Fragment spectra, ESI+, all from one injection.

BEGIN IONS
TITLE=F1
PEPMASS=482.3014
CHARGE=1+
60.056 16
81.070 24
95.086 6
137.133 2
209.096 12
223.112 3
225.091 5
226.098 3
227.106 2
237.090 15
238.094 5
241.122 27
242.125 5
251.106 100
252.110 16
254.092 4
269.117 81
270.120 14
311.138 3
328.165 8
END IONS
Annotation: Fragments with one fitting formula: 95.086 C7H11+, 81.070 C6H9+. Observed at 225 s.

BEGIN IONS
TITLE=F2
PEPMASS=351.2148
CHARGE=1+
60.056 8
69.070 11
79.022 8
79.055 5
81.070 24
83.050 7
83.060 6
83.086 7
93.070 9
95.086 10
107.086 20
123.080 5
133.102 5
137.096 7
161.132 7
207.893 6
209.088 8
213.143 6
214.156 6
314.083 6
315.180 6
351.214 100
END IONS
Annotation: Fragments with one fitting formula: 137.096 C9H13O+, 107.086 C8H11+, 95.086 C7H11+, 93.070 C7H9+, 83.086 C6H11+, 83.060 C4H7N2+, 83.050 C5H7O+, 81.070 C6H9+, 79.055 C6H7+, 69.070 C5H9+. Observed at 225 s.

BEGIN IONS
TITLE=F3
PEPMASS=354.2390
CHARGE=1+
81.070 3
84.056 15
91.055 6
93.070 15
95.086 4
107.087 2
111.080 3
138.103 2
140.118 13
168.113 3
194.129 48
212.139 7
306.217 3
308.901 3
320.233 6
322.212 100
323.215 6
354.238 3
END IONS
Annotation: Fragments with one fitting formula: 140.118 C7H14N3+, 93.070 C7H9+, 91.055 C7H7+, 84.056 C3H6N3+. Observed at 226 s.

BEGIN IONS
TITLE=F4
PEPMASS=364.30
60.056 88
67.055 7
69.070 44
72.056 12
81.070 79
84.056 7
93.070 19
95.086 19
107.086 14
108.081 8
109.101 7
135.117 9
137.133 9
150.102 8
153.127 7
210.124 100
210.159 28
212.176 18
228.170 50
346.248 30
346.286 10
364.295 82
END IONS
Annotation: Fragments with one fitting formula: 150.102 C8H12N3+, 137.133 C10H17+, 109.101 C8H13+, 108.081 C7H10N+, 107.086 C8H11+, 95.086 C7H11+, 93.070 C7H9+, 84.056 C3H6N3+, 81.070 C6H9+, 72.056 C2H6N3+, 69.070 C5H9+, 67.055 C5H7+. Observed at 227 s.

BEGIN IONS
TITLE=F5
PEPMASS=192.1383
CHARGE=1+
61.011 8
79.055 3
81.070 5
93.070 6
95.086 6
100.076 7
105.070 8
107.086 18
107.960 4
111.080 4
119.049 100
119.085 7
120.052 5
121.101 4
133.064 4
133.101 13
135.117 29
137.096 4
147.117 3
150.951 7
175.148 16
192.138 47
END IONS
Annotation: Fragments with one fitting formula: 133.101 C10H13+, 119.085 C9H11+, 107.086 C8H11+, 105.070 C8H9+, 100.076 C5H10NO+, 95.086 C7H11+, 93.070 C7H9+, 81.070 C6H9+. Observed at 227 s.

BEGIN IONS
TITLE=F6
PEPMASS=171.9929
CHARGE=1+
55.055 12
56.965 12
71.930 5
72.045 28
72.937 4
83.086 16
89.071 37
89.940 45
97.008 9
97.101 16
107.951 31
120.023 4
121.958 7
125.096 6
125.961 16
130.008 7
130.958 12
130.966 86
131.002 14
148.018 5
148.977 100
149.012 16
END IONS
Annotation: Reads as inorganic or metal-containing ion. Estimated probability 0.80. Observed at 227 s.

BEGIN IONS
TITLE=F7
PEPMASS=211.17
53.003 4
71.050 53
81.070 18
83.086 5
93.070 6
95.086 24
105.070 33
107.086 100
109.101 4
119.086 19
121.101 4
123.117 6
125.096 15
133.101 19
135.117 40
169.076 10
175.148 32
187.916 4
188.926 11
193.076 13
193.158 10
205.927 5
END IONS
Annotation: Fragments with one fitting formula: 123.117 C9H15+, 107.086 C8H11+, 95.086 C7H11+, 93.070 C7H9+, 81.070 C6H9+, 71.050 C4H7O+. Observed at 228 s.

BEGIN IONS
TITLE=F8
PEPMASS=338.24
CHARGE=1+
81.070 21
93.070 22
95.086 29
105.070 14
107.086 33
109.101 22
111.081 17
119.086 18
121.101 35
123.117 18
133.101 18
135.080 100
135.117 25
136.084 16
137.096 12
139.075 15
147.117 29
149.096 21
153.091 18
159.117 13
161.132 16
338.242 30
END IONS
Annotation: Fragments with one fitting formula: 137.096 C9H13O+, 135.080 C9H11O+, 133.101 C10H13+, 123.117 C9H15+, 119.086 C9H11+, 111.081 C7H11O+, 109.101 C8H13+, 107.086 C8H11+, 105.070 C8H9+, 95.086 C7H11+, 93.070 C7H9+, 81.070 C6H9+. Observed at 229 s.

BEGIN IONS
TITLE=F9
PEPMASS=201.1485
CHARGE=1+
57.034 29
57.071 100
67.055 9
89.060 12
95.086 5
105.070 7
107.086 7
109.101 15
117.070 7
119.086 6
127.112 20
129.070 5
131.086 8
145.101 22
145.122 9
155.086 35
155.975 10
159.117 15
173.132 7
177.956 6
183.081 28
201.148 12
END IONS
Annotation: Fragments with one fitting formula: 145.122 C8H17O2+, 127.112 C8H15O+, 109.101 C8H13+, 89.060 C4H9O2+, 67.055 C5H7+. Observed at 230 s.

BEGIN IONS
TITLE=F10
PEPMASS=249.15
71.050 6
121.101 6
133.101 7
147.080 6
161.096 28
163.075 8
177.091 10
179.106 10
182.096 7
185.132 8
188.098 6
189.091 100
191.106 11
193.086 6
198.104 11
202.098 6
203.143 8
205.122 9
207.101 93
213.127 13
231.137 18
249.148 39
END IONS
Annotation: Fragments with one fitting formula: 133.101 C10H13+, 71.050 C4H7O+. Observed at 230 s.

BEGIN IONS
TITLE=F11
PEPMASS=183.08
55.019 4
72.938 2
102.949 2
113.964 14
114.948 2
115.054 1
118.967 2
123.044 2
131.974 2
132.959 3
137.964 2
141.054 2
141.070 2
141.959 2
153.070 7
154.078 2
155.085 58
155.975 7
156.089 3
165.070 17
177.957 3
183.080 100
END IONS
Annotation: Reads as calcium adduct ion (CaC7H15N2O+). Estimated probability 0.60. Observed at 231 s.

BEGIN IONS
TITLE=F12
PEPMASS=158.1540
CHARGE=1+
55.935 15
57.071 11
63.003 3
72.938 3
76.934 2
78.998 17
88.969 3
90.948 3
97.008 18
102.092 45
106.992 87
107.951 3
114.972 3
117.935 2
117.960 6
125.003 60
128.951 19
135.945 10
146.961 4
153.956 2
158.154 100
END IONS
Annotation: Fragments with one fitting formula: 102.092 C5H12NO+, 57.071 C4H9+. Observed at 233 s.

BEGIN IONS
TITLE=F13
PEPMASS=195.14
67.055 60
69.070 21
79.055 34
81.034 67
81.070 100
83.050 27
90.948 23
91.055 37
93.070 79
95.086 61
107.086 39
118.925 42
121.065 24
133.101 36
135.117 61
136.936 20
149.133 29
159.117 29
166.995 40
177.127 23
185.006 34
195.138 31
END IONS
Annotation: Fragments with one fitting formula: 149.133 C11H17+, 121.065 C8H9O+, 107.086 C8H11+, 95.086 C7H11+, 93.070 C7H9+, 91.055 C7H7+, 83.050 C5H7O+, 81.070 C6H9+, 81.034 C5H5O+, 79.055 C6H7+, 69.070 C5H9+, 67.055 C5H7+. Commonly read as 91.055 (benzyl or tropylium), though other structures fit. Observed at 233 s.

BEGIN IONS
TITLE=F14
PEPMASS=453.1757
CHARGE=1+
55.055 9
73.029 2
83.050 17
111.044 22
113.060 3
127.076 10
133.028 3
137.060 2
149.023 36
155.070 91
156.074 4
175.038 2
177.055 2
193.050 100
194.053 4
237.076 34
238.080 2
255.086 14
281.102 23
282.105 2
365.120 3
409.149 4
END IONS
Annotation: Fragments with one fitting formula: 155.070 C8H11O3+, 127.076 C7H11O2+, 111.044 C6H7O2+, 83.050 C5H7O+. Observed at 234 s.

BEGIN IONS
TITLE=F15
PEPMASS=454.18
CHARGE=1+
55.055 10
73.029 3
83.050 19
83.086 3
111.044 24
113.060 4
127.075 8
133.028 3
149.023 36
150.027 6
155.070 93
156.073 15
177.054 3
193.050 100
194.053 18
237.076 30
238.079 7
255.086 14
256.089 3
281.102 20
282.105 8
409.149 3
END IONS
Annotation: Tentative composition C22H29O10+. What was isolated is the M+1 isotope of that ion. Estimated probability 0.70. Observed at 235 s.

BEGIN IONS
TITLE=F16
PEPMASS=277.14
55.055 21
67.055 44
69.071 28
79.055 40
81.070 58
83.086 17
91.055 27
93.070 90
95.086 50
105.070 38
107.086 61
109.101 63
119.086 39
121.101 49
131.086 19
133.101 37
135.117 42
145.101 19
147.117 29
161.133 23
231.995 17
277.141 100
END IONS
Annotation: Fragments with one fitting formula: 161.133 C12H17+, 147.117 C11H15+, 119.086 C9H11+, 109.101 C8H13+, 107.086 C8H11+, 105.070 C8H9+, 95.086 C7H11+, 93.070 C7H9+, 91.055 C7H7+, 83.086 C6H11+, 81.070 C6H9+, 79.055 C6H7+, 67.055 C5H7+. Commonly read as 91.055 (benzyl or tropylium), though other structures fit. Observed at 236 s.

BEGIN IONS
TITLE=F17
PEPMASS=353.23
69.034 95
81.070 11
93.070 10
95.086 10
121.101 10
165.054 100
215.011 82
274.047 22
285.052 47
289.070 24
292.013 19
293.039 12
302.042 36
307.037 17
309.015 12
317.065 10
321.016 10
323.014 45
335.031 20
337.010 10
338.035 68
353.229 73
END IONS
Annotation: Fragments with one fitting formula: 95.086 C7H11+, 93.070 C7H9+, 81.070 C6H9+, 69.034 C4H5O+. Observed at 236 s.

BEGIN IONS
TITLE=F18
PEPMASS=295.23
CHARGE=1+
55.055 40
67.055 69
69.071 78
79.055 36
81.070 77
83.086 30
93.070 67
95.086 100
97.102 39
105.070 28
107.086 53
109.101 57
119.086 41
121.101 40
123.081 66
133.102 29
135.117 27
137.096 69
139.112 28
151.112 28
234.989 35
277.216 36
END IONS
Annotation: Fragments with one fitting formula: 95.086 C7H11+, 93.070 C7H9+, 83.086 C6H11+, 81.070 C6H9+, 79.055 C6H7+, 69.071 C5H9+, 67.055 C5H7+, 55.055 C4H7+. Observed at 236 s.

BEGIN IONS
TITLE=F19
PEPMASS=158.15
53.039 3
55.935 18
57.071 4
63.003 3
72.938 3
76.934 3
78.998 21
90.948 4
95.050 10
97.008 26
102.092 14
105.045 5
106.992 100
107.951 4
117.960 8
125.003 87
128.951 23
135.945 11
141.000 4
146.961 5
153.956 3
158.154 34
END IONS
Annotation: Unknown. Observed at 237 s.

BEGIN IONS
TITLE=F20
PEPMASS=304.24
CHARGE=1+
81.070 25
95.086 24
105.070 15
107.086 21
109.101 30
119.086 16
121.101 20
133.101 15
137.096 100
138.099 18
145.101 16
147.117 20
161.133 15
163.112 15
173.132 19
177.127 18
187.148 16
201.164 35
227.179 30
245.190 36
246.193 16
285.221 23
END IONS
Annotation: Fragments with one fitting formula: 173.132 C13H17+, 161.133 C12H17+, 147.117 C11H15+, 145.101 C11H13+, 137.096 C9H13O+, 133.101 C10H13+, 119.086 C9H11+, 109.101 C8H13+, 107.086 C8H11+, 105.070 C8H9+, 95.086 C7H11+, 81.070 C6H9+. Observed at 237 s.

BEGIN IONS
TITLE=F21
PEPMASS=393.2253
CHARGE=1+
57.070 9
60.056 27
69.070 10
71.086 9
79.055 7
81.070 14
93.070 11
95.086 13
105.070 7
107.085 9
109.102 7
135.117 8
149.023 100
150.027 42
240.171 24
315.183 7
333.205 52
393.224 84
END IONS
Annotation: Fragments with one fitting formula: 109.102 C8H13+, 107.085 C8H11+, 105.070 C8H9+, 95.086 C7H11+, 93.070 C7H9+, 81.070 C6H9+, 79.055 C6H7+, 71.086 C5H11+, 69.070 C5H9+, 57.070 C4H9+. Observed at 237 s.

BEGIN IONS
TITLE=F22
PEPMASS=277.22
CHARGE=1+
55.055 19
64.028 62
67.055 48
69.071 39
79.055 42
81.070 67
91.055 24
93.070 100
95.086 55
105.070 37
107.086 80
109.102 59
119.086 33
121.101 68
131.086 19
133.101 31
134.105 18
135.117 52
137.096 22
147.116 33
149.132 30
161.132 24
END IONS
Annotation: Fragments with one fitting formula: 69.071 C5H9+, 67.055 C5H7+, 55.055 C4H7+. Observed at 237 s.

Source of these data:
Source: Euphorbiaceae
Mass spectrometer: Q-Exactive Plus
Preparation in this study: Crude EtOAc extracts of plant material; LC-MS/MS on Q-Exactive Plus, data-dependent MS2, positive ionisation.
Method: Q-Exactive Plus, ddMS2, positive mode
Setting: New Caledonia
Material: plant crude extract
Extract: ethyl acetate
Dataset: New Caledonian Euphorbiaceae part2
